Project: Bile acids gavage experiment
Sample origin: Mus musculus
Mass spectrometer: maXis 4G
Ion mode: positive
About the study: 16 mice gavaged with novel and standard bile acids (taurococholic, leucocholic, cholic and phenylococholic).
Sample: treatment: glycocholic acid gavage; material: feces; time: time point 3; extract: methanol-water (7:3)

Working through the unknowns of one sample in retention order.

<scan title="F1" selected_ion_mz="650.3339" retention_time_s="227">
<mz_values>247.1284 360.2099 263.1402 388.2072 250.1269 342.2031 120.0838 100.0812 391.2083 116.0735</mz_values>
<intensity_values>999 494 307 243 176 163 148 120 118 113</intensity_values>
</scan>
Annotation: Likely formula C31H47N5O10 ([M+H]+, ion C31H48N5O10+). Estimated probability 0.78.
Annotated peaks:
m/z 247.1284 C10H19N2O5+
m/z 263.1402 C14H19N2O3+
m/z 342.2031 C16H28N3O5+
m/z 360.2099 C11H30N5O8+
m/z 391.2083 C17H31N2O8+

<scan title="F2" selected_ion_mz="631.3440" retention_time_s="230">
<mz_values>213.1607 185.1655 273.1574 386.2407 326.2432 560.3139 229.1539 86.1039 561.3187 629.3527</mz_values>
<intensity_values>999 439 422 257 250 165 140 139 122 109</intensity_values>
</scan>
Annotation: Best ion formula, uncertain: C29H48N6NaO8+. Another ion of the same compound would help confirm this. Estimated probability 0.52.
Annotated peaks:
m/z 185.1655 C10H21N2O+

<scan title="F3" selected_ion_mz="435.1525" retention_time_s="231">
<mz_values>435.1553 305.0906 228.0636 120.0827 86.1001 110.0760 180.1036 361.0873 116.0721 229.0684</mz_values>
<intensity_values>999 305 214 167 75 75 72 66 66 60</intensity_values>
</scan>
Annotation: Unassigned.

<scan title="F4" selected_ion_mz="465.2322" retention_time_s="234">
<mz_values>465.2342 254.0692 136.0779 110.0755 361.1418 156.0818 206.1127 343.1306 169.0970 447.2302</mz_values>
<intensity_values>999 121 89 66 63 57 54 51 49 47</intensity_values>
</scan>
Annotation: Low-mass fragments fit 156.0818 C11H10N+.

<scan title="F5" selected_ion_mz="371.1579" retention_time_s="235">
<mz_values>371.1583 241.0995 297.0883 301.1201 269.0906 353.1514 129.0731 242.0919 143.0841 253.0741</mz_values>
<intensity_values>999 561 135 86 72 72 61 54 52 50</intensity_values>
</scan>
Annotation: Best ion formula, uncertain: C20H23N2O5+.

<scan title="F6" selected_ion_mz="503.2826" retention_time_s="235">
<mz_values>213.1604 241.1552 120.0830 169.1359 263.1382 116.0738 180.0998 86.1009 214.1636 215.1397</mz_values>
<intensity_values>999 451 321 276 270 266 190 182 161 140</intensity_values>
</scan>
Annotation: Best ion formula, uncertain: C26H39N4O6+. Estimated probability 0.57.
Annotated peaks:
m/z 213.1604 C11H21N2O2+
m/z 215.1397 C10H19N2O3+
m/z 241.1552 C12H21N2O3+
m/z 263.1382 C14H19N2O3+

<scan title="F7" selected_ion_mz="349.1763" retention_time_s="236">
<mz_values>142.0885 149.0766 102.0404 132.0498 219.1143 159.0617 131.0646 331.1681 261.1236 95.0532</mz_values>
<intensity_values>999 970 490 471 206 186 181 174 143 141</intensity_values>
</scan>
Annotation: Neutral losses: H2O to 331.1681.

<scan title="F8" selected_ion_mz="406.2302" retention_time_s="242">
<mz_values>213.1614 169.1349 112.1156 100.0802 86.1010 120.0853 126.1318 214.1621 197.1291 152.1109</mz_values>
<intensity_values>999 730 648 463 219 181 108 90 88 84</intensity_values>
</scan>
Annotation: Likely formula C21H31N3O5 ([M+H]+, ion C21H32N3O5+). This scan alone may not settle the call. Estimated probability 0.71.
Annotated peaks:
m/z 169.1349 C9H17N2O+
m/z 197.1291 C10H17N2O2+
m/z 213.1614 C11H21N2O2+
